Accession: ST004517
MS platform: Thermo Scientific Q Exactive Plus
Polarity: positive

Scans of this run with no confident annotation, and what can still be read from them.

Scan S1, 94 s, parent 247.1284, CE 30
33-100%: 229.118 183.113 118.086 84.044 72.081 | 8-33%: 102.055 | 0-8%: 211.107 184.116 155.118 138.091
Tentatively H-glu-val-oh, CC(C)C(NC(=O)C(N)CCC(=O)O)C(=O)O or a related isomer (C10H18N2O5, [M+H]+). Likely class: Carboxylic acids and derivatives. Confidence 0.66.
Assigned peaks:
- 72.081 C4H10N+ (loss of C6H9NO5)
- 84.044 C4H6NO+ (loss of C6H13NO4)
- 102.055 C4H8NO2+ (loss of C6H11NO3)
- 118.086 C5H12NO2+ (loss of C5H7NO3)
- 138.091 C8H12NO+ (loss of C2H7NO4)
- 183.113 C9H15N2O2+ (loss of CH2O2 + H2O)
- 211.107 C10H15N2O3+ (loss of 2 H2O)
- 229.118 C10H17N2O4+ (loss of H2O)
Ranked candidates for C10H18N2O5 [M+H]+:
- 66% H-glu-val-oh, CC(C)C(NC(=O)C(N)CCC(=O)O)C(=O)O
- 4% gamma-glutamylvaline, CC(C)C(NC(=O)CCC(N)C(=O)O)C(=O)O
- 30% something else

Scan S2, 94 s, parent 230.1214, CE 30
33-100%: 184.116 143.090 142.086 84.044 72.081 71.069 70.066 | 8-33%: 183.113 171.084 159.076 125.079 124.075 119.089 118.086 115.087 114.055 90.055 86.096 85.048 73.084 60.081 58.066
Ion formula C10H17N2O4+; adduct and structure open. Likely class: Carboxylic acids and derivatives. The selected precursor is its M+1 isotope peak. Confidence 0.98. The spectrum may be mixed.

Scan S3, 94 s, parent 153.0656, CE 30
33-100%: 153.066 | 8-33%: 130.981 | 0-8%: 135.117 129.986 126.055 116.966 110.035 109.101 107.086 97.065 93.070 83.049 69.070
Best ion formula, uncertain: C7H9N2O2+. The call may need more than this one scan.
